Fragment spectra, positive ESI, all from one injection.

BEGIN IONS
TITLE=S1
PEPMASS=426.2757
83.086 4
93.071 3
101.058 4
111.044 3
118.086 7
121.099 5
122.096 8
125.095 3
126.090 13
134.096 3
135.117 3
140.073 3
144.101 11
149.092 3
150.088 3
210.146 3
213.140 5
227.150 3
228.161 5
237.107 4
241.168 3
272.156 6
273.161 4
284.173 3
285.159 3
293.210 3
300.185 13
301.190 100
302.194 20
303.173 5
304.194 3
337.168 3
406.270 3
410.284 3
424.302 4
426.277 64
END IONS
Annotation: Low-mass fragments fit 122.096 C8H12N+, 118.086 C5H12NO2+. RT 4.5 min.

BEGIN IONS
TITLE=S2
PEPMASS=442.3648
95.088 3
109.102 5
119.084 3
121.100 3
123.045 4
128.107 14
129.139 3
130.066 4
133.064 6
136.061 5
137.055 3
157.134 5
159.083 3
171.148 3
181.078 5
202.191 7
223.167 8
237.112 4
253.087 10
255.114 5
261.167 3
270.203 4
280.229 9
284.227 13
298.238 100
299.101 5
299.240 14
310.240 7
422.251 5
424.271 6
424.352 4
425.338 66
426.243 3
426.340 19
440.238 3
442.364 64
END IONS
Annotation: Candidate ion formulas, none certain: C24H48N3O4+ 0.96. The first would be C24H47N3O4 as [M+H]+. Assuming C24H48N3O4+: fragment formulas: 425.338 C24H45N2O4+, 424.352 C24H46N3O3+, 298.238 C17H32NO3+, 202.191 C10H24N3O+, 157.134 C8H17N2O+, 136.061 C4H10NO4+, 133.064 C9H9O+, 130.066 C9H8N+, 128.107 C7H14NO+, 123.045 C7H7O2+. Precursor loses NH3 to 425.338. RT 4.5 min.

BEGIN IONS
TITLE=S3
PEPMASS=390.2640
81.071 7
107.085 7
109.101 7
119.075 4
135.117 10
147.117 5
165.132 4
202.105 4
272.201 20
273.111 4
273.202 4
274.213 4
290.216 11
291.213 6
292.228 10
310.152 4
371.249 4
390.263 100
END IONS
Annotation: Ion formula probably C23H36NO4+. (p = 0.83). RT 4.5 min.
Peak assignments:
  390.263 C23H36NO4+ precursor
  292.228 C18H30NO2+ loss of C5H6O2
  272.201 C18H26NO+
  147.117 C11H15+
  135.117 C10H15+
  109.101 C8H13+
  107.085 C8H11+

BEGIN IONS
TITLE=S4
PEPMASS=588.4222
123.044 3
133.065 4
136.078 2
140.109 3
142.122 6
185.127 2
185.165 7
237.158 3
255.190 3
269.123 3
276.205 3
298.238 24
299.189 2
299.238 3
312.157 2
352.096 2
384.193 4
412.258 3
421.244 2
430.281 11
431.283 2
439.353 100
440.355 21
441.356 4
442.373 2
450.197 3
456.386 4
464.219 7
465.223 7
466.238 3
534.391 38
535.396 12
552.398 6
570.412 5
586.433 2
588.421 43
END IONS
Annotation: Candidate ion formulas, none certain: C30H58N3O8+ 0.59. The first would be C30H57N3O8 as [M+H]+. Assuming C30H58N3O8+: fragments: 570.412 C30H56N3O7+, 552.398 C30H54N3O6+, 534.391 C30H52N3O5+, 439.353 C25H47N2O4+, 430.281 C22H40NO7+, 298.238 C17H32NO3+, 185.165 C10H21N2O+, 142.122 C8H16NO+. Precursor loses 3 H2O to 534.391. RT 4.6 min.

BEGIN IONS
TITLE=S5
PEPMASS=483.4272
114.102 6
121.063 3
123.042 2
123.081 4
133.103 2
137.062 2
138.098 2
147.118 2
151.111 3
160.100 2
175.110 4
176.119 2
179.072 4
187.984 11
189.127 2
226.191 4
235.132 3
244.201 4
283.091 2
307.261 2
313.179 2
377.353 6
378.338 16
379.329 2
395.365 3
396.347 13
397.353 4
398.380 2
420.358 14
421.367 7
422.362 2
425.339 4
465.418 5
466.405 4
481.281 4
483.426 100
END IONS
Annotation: Precursor loses H2O to 465.418. Low-mass fragments fit 123.081 C8H11O+, 114.102 C5H12N3+. RT 4.9 min.

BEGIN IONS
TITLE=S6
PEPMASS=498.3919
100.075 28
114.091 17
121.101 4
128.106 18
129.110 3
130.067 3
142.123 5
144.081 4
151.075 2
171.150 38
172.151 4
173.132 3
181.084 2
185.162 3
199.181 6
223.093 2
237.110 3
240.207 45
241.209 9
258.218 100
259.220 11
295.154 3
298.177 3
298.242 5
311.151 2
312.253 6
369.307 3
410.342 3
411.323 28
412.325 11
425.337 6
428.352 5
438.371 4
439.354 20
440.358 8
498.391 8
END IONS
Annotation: Ion formula probably C27H52N3O5+. (p = 0.82). RT 5.1 min.
Peak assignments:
  498.391 C27H52N3O5+ precursor
  439.354 C25H47N2O4+ loss of C2H5NO
  425.337 C24H45N2O4+ loss of C3H7NO
  411.323 C26H41N3O+•
  312.253 C18H34NO3+
  258.218 C13H28N3O2+
  240.207 C13H26N3O+
  199.181 C11H23N2O+
  144.081 C10H10N+
  142.123 C8H16NO+
  128.106 C7H14NO+
  114.091 C6H12NO+
  100.075 C5H10NO+

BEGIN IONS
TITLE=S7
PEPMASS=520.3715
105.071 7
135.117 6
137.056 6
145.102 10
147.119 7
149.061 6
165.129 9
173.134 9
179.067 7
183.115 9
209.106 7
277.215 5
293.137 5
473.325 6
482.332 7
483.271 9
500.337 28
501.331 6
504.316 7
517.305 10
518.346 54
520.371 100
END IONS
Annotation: Ion formula probably C27H51N3NaO5+. This ion alone may not settle the call. RT 5.2 min.

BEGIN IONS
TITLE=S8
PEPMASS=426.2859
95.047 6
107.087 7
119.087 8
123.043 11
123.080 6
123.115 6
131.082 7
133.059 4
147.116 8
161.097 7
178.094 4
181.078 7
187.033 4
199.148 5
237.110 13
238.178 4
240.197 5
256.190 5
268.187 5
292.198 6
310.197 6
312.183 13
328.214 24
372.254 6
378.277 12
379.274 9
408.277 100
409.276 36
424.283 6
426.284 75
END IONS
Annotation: Ion formula probably C23H40NO6+. RT 5.2 min.

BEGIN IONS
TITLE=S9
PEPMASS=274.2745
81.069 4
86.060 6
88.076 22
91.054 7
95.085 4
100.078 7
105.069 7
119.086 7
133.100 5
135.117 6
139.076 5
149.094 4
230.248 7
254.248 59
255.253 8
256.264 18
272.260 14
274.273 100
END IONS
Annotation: Composition C16H36NO2+; not identified further. RT 5.4 min.

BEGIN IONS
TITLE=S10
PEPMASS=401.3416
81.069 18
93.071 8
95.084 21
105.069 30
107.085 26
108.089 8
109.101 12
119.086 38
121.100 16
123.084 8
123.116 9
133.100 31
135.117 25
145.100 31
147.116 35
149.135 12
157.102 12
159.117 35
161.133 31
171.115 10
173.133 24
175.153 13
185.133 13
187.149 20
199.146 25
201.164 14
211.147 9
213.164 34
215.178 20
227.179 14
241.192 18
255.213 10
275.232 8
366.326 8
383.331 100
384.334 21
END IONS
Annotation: Ion C27H45O2+, likely [M+H]+ of C27H44O2; structure open. Class: Steroids and steroid derivatives. (p = 0.76). RT 5.5 min.
Structure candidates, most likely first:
  5beta-cholestane-3alpha,7alpha,12alpha,26-tetrol, CC(CO)CCCC(C)C1CCC2C3C(O)CC4CC(O)CCC4(C)C3CC(O)C12C as [M+H-2H2O]+: 9%
  Colestolone, CC(C)CCCC(C)C1CC(=O)C2=C3CCC4CC(O)CCC4(C)C3CCC21C as [M+H]+: 6%
  cholesta-5,7-dien-3beta,25-diol, CC(CCCC(C)(C)O)C1CCC2C3=CC=C4CC(O)CCC4(C)C3CCC21C as [M+H]+: 5%
  none of these: 80%
Peak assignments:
  383.331 C27H43O+ loss of H2O
  227.179 C17H23+
  215.178 C16H23+
  213.164 C16H21+
  201.164 C15H21+
  185.133 C14H17+
  159.117 C12H15+
  147.116 C11H15+
  145.100 C11H13+
  135.117 C10H15+
  133.100 C10H13+
  123.116 C9H15+
  121.100 C9H13+
  119.086 C9H11+
  109.101 C8H13+
  107.085 C8H11+
  81.069 C6H9+

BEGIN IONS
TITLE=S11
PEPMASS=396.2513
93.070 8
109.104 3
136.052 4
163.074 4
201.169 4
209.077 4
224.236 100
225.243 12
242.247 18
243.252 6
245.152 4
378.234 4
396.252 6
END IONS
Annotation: Ion C18H39NO6P+, likely [M+H]+ of C18H38NO6P; structure open. (p = 0.78). RT 5.7 min.
Peak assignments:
  396.252 C18H39NO6P+ precursor
  242.247 C15H32NO+
  224.236 C15H30N+
  93.070 C7H9+

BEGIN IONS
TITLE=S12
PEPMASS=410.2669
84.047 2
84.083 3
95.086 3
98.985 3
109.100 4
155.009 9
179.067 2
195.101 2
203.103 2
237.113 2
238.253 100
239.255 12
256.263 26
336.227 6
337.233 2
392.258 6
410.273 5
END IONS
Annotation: Ion C19H41NO6P+, likely [M+H]+ of C19H40NO6P; structure open. A better scan would help confirm this. (p = 0.75). RT 6.0 min.
Peak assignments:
  256.263 C16H34NO+
  238.253 C16H32N+
  155.009 C3H8O5P+

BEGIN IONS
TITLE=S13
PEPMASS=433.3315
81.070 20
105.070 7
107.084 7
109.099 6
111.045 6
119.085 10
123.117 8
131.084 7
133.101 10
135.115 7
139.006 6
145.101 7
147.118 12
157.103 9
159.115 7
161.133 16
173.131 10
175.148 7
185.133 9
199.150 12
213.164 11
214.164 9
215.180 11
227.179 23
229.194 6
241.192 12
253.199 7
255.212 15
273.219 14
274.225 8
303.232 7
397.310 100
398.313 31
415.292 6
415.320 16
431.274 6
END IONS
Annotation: Likely trihydroxycholestanoic acid, CC(CCCC(C)C1CCC2C3C(O)CC4CC(O)CCC4(C)C3CC(O)C12C)C(=O)O or a close isomer (C27H46O5, [M+H-H2O]+). Class: Steroids and steroid derivatives. (p = 0.81). RT 6.6 min.
Structure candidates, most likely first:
  trihydroxycholestanoic acid, CC(CCCC(C)C1CCC2C3C(O)CC4CC(O)CCC4(C)C3CC(O)C12C)C(=O)O as [M+H-H2O]+: 13%
  3beta,7alpha-Dihydroxy-5-cholestenoate, CC(CCCC(C)C1CCC2C3C(O)C=C4CC(O)CCC4(C)C3CCC12C)C(=O)O as [M+H]+: 4%
  3beta,4beta-dihydroxycholest-5-en-26-oate, CC(CCCC(C)C1CCC2C3CC=C4C(O)C(O)CCC4(C)C3CCC12C)C(=O)O as [M+H]+: 4%
  none of these: 79%
Peak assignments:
  415.320 C27H43O3+ loss of H2O
  397.310 C27H41O2+ loss of 2 H2O
  303.232 C20H31O2+
  227.179 C17H23+
  215.180 C16H23+
  213.164 C16H21+
  185.133 C14H17+
  175.148 C13H19+
  173.131 C13H17+
  145.101 C11H13+
  133.101 C10H13+
  123.117 C9H15+
  119.085 C9H11+
  105.070 C8H9+
  81.070 C6H9+

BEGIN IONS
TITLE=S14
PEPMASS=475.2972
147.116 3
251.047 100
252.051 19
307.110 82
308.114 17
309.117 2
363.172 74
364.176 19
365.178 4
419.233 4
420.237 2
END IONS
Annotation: Likely bis(2,4-ditert-butylphenyl) hydrogen phosphate, CC(C)(C)c1ccc(OP(=O)(O)Oc2ccc(C(C)(C)C)cc2C(C)(C)C)c(C(C)(C)C)c1 (C28H43O4P, [M+H]+). Class: Organic phosphoric acids and derivatives. (p = 0.70). RT 8.0 min.
Structure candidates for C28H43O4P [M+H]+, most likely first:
  bis(2,4-ditert-butylphenyl) hydrogen phosphate, CC(C)(C)c1ccc(OP(=O)(O)Oc2ccc(C(C)(C)C)cc2C(C)(C)C)c(C(C)(C)C)c1: 70%
  none of these: 30%
Peak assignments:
  419.233 C24H36O4P+ loss of C4H8
  363.172 C20H28O4P+
  307.110 C16H20O4P+
  251.047 C12H12O4P+

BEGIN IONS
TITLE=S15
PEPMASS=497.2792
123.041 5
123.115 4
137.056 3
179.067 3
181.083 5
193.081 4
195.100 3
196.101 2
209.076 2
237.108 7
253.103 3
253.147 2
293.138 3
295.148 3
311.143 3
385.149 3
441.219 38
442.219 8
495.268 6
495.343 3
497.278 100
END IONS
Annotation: Ion formula probably C24H41N4O5S+. A better scan would help confirm this. RT 8.0 min.

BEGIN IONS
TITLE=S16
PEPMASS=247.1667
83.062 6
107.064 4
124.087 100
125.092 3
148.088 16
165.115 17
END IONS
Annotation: Ion formula probably C12H19N6+. The call may need more than this one scan. (p = 0.77). RT 8.9 min.
Peak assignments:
  148.088 C8H10N3+ loss of C4H9N3
  124.087 C6H10N3+

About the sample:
Sample origin: Ceratotherium simum simum
Mass spectrometer: maXis
Preparation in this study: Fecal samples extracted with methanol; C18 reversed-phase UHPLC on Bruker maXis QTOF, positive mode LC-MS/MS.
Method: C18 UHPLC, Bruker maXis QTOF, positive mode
Material: feces
Extract: methanol
Title: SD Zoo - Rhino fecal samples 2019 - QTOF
